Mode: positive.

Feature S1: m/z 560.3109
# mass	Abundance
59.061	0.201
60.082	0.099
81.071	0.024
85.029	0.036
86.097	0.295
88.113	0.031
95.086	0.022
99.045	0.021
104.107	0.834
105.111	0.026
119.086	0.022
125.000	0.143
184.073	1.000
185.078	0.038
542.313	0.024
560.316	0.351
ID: Fragments with one fitting formula: 104.107 C5H14NO+, 86.097 C5H12N+, 60.082 C3H10N+, 59.061 C2H7N2+. Possible markers: 104.107 (choline). Retention time: 62 s.

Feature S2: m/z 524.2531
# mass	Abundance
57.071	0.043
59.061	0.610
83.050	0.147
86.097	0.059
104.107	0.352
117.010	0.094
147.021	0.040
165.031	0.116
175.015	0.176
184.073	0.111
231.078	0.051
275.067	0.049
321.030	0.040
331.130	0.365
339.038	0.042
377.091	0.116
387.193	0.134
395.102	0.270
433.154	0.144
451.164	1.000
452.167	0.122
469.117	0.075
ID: Fragments with one fitting formula: 104.107 C5H14NO+, 86.097 C5H12N+, 83.050 C5H7O+, 59.061 C2H7N2+. Possible markers: 104.107 (choline). Retention time: 62 s.

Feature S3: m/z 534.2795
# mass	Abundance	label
57.071	0.103	C4H9+
59.061	0.592
67.055	0.095	C5H7+
71.050	0.269	C4H7O+
71.086	0.152	C5H11+
74.097	0.098	C4H12N+
85.102	0.100	C6H13+
86.097	0.752	C5H12N+
88.113	0.241	C5H14N+
95.086	0.176	C7H11+
104.107	0.500	C5H14NO+
146.982	0.772	C2H5NaO4P+
184.073	0.219
329.232	0.375
351.214	0.171	C18H32NaO5+ (C5H14NO4P lost)
399.191	0.563	C18H33NaO6P+ (C5H13NO3 lost)
417.201	0.180	C18H35NaO7P+ (C5H11NO2 lost)
458.263	0.094
475.206	0.707	C20H37NaO9P+ (C3H9N lost)
476.210	0.103
476.275	0.294	C21H44NNaO7P+ (C2H2O2 lost)
534.280	1.000	C23H46NNaO9P+ precursor
ID: Tentatively the lipid PC 15:0;O (C23H46NO9P, [M+Na]+). Retention time: 63 s.

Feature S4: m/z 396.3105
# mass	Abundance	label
59.061	0.666
60.082	0.098	C3H10N+
67.055	0.130	C5H7+
69.071	0.126	C5H9+
79.055	0.115	C6H7+
81.071	0.185	C6H9+
85.029	0.843	C4H5O2+
91.055	0.114	C7H7+
93.070	0.144	C7H9+
95.086	0.176	C7H11+
99.044	0.095	C5H7O2+
105.070	0.092	C8H9+
107.086	0.176	C8H11+
109.101	0.082	C8H13+
119.086	1.000	C9H11+
121.102	0.083	C9H13+
131.086	0.076	C10H11+
133.065	0.124	C9H9O+
133.101	0.076	C10H13+
135.081	0.144	C9H11O+
147.080	0.155	C10H11O+
396.311	0.540	C23H42NO4+ precursor
ID: Best ion formula, uncertain: C23H42NO4+. Retention time: 64 s.

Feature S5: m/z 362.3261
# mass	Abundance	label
57.071	0.041	C4H9+
59.061	0.068
67.055	0.043	C5H7+
69.071	0.042	C5H9+
70.066	0.095	C4H8N+
71.086	0.064	C5H11+
79.055	0.044	C6H7+
81.070	0.057	C6H9+
88.076	0.081	C4H10NO+
93.070	0.053	C7H9+
95.086	0.060	C7H11+
102.092	0.056	C5H12NO+
107.086	0.039	C8H11+
109.101	0.043	C8H13+
129.019	0.072
132.102	0.038	C6H14NO2+
146.118	0.047	C7H16NO2+
151.112	0.062	C10H15O+
256.263	0.287	C16H34NO+ (C4H10O3 lost)
300.290	0.271	C18H38NO2+ (C2H6O2 lost)
301.293	0.038
362.327	1.000	C20H44NO4+ precursor
ID: Best ion formula, uncertain: C20H44NO4+. Retention time: 64 s.

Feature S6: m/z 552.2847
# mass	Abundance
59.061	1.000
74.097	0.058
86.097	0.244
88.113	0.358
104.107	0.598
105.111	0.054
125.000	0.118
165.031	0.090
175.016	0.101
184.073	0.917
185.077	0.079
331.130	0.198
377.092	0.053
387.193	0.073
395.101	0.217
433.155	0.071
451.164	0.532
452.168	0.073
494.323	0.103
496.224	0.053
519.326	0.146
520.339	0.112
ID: Fragments with one fitting formula: 104.107 C5H14NO+, 88.113 C5H14N+, 86.097 C5H12N+, 74.097 C4H12N+, 59.061 C2H7N2+. Possible markers: 104.107 (choline). Retention time: 66 s.

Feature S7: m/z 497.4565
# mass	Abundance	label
55.055	0.079	C4H7+
57.071	0.514	C4H9+
59.061	1.000
71.086	0.674	C5H11+
74.097	0.098
81.071	0.092	C6H9+
83.050	0.102	C5H7O+
85.029	0.103	C4H5O2+
85.102	0.397	C6H13+
86.097	0.089
88.113	0.157
89.061	0.090
101.060	0.305	C5H9O2+
102.128	0.188
104.107	0.207
111.044	0.325	C6H7O2+
129.055	0.321	C6H9O3+
147.065	0.270	C6H11O4+
147.081	0.233	C10H11O+
184.073	0.208
297.243	0.127	C18H33O3+
311.257	0.143
ID: Composition C31H61O4+; not identified further. Class: Fatty Acyls. Retention time: 67 s.

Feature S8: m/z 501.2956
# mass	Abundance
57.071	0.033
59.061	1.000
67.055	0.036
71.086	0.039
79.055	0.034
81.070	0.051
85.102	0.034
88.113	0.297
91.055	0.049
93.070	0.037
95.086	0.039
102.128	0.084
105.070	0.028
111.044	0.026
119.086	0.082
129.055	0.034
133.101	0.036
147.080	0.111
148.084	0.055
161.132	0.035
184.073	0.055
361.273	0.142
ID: Fragments with one fitting formula: 119.086 C9H11+, 102.128 C6H16N+, 88.113 C5H14N+, 81.070 C6H9+, 59.061 C2H7N2+. Tentative formulas, best first: C28H41N2O6+ (score 0.23, explains 100%). Retention time: 67 s.

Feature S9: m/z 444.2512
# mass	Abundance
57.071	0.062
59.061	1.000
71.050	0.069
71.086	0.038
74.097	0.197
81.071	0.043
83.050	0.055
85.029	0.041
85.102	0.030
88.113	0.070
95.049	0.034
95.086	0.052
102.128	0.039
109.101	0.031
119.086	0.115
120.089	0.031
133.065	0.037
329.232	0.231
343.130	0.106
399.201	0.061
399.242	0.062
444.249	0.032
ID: Fragments with one fitting formula: 119.086 C9H11+, 95.086 C7H11+, 88.113 C5H14N+, 83.050 C5H7O+, 74.097 C4H12N+, 71.050 C4H7O+, 59.061 C2H7N2+, 57.071 C4H9+. Retention time: 68 s.

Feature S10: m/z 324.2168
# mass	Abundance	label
57.071	0.097	C4H9+
59.061	0.032
67.055	0.046	C5H7+
69.071	0.038
71.086	0.025
81.071	0.055	C6H9+
83.086	0.024
93.070	0.035
95.086	0.043	C7H11+
97.102	0.024
107.086	0.030
109.102	0.026
119.086	0.028
149.023	1.000	C8H5O3+ (C10H25NO lost)
150.027	0.066
174.076	0.025
205.086	0.101
221.153	0.096	C14H21O2+ (C4H9NO2 lost)
222.157	0.036
279.160	0.030
293.211	0.204
307.227	0.029
ID: C18H30NO4+; most likely C18H26O4 as [M+NH4]+. No structure assigned. Class: Benzene and substituted derivatives. Retention time: 68 s.

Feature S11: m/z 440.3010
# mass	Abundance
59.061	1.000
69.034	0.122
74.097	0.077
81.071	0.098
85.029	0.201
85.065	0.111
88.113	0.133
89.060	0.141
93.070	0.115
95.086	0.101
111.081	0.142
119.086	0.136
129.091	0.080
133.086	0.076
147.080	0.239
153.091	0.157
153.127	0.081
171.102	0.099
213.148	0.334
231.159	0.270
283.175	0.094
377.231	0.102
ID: Fragments with one fitting formula: 119.086 C9H11+, 95.086 C7H11+, 93.070 C7H9+, 89.060 C4H9O2+, 88.113 C5H14N+, 85.065 C5H9O+, 85.029 C4H5O2+, 81.071 C6H9+, 74.097 C4H12N+, 69.034 C4H5O+, 59.061 C2H7N2+. Retention time: 68 s.

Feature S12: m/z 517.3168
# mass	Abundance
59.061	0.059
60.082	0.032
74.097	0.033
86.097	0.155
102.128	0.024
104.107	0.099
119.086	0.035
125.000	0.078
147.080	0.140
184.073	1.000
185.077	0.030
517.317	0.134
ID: Fragments with one fitting formula: 104.107 C5H14NO+, 86.097 C5H12N+, 59.061 C2H7N2+. Retention time: 69 s.

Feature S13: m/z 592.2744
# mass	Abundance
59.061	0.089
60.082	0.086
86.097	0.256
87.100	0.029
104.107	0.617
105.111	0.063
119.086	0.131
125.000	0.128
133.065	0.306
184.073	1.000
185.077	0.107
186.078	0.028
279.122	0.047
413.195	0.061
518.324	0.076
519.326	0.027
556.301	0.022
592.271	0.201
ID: Fragments with one fitting formula: 119.086 C9H11+, 104.107 C5H14NO+, 86.097 C5H12N+, 60.082 C3H10N+, 59.061 C2H7N2+. Possible markers: 104.107 (choline). Retention time: 69 s.

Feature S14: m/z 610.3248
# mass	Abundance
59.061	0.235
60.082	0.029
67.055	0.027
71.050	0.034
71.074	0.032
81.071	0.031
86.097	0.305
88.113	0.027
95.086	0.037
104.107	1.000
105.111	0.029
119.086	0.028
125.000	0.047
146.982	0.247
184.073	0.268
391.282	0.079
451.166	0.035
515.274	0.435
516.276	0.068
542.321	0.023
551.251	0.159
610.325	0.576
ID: Fragments with one fitting formula: 104.107 C5H14NO+, 86.097 C5H12N+, 59.061 C2H7N2+. Possible markers: 104.107 (choline). Retention time: 71 s.

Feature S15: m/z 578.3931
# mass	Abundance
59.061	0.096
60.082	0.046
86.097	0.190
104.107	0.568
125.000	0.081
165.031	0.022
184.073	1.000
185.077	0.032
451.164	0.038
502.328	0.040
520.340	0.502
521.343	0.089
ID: Fragments with one fitting formula: 104.107 C5H14NO+, 86.097 C5H12N+, 59.061 C2H7N2+. Possible markers: 104.107 (choline). Retention time: 72 s.

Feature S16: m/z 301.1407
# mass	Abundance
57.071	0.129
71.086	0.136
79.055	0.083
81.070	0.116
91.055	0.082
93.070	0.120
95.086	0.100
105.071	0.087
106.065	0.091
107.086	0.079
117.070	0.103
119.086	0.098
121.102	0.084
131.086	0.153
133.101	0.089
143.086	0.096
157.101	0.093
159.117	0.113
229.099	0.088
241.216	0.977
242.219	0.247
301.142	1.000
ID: C16H22NaO4+; most likely C16H22O4 as [M+Na]+. No structure assigned. Retention time: 72 s.

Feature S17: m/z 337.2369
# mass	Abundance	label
59.061	0.605
67.055	0.150	C5H7+
69.071	0.223	C5H9+
79.055	0.125	C6H7+
81.071	0.236	C6H9+
91.055	0.108	C7H7+
93.070	0.338	C7H9+
95.086	0.259	C7H11+
105.070	0.114	C8H9+
107.086	0.213	C8H11+
109.102	0.148	C8H13+
119.085	0.128	C9H11+
121.065	0.202	C8H9O+
121.101	0.110	C9H13+
133.065	0.114	C9H9O+
135.117	0.121	C10H15+
163.112	0.235	C11H15O+ (C9H18O3 lost)
195.138	0.131	C12H19O2+ (C8H14O2 lost)
277.216	0.116	C18H29O2+ (C2H4O2 lost)
305.211	1.000	C19H29O3+ (CH4O lost)
306.214	0.142
337.237	0.170	C20H33O4+ precursor
ID: C20H33O4+; most likely C20H32O4 as [M+H]+. No structure assigned. Retention time: 72 s.

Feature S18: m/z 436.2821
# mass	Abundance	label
57.071	0.075	C4H9+
59.061	0.393
67.055	0.026
71.074	0.072
71.086	0.160	C5H11+
74.097	0.027
81.071	0.041	C6H9+
83.086	0.021
85.102	0.030	C6H13+
86.097	0.678	C5H12N+
95.086	0.059	C7H11+
99.045	0.026
125.000	0.164	C2H6O4P+
149.023	0.667	C8H5O3+
150.027	0.024
163.015	0.243	C5H8O4P+
167.034	0.113
181.026	0.027	C5H10O5P+
184.073	0.089
279.159	0.027
377.208	0.107	C18H34O6P+ (C3H9N lost)
436.282	1.000	C21H43NO6P+ precursor
ID: Tentatively the lipid LPC 13:0 (C21H44NO7P, [M+H-H2O]+). This ion alone may not settle the call. Retention time: 73 s.

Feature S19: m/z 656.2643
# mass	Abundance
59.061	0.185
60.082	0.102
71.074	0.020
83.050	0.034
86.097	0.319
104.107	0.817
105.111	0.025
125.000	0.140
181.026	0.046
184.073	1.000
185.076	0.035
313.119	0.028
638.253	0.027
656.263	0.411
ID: Fragments with one fitting formula: 104.107 C5H14NO+, 86.097 C5H12N+, 60.082 C3H10N+, 59.061 C2H7N2+. Possible markers: 104.107 (choline). Retention time: 73 s.

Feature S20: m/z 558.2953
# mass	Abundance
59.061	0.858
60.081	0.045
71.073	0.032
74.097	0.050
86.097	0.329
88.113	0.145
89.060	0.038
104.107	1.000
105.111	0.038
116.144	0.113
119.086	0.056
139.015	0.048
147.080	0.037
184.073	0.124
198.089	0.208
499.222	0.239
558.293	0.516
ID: Mass differences fit C3H9N to 499.222. Fragments with one fitting formula: 119.086 C9H11+, 116.144 C7H18N+, 104.107 C5H14NO+, 88.113 C5H14N+, 86.097 C5H12N+, 74.097 C4H12N+, 59.061 C2H7N2+. Possible markers: 104.107 (choline). Retention time: 74 s.

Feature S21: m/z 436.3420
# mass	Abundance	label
57.071	0.092	C4H9+
59.061	0.815
60.064	0.021
67.055	0.031
71.050	0.022
71.086	0.218	C5H11+
74.097	0.033
81.070	0.037
86.097	0.282
88.112	0.030
95.086	0.059	C7H11+
99.045	0.023
113.133	0.024
125.000	0.074
147.081	0.033
149.023	1.000	C8H5O3+
150.027	0.064
163.015	0.106
167.034	0.170	C8H7O4+
184.073	0.066
279.160	0.049	C16H23O4+ (C10H23N lost)
377.209	0.047
ID: Best ion formula, uncertain: C26H46NO4+. Class: Benzene and substituted derivatives. Retention time: 76 s.

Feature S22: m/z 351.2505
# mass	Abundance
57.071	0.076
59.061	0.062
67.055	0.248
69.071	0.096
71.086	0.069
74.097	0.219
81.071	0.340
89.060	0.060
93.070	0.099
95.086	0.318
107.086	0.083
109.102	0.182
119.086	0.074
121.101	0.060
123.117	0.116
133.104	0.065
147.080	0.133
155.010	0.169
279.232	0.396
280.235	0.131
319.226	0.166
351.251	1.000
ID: Mass differences fit CH4O to 319.226. Fragments with one fitting formula: 123.117 C9H15+, 121.101 C9H13+, 119.086 C9H11+, 109.102 C8H13+, 107.086 C8H11+, 95.086 C7H11+, 93.070 C7H9+, 89.060 C4H9O2+, 81.071 C6H9+, 74.097 C4H12N+, 71.086 C5H11+, 69.071 C5H9+, 67.055 C5H7+, 59.061 C2H7N2+, 57.071 C4H9+. Possible markers: 89.060 (polyethylene glycol unit). Retention time: 77 s.

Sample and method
Organism or sample type: Homo sapiens
Study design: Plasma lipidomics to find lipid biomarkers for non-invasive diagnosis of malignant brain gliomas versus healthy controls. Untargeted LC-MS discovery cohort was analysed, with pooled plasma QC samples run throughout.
Extract: chloroform/methanol (2:1)
Material: plasma
Study: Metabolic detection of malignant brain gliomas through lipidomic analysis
Tags: Malignant brain gliomas, Lipidomics
Accession: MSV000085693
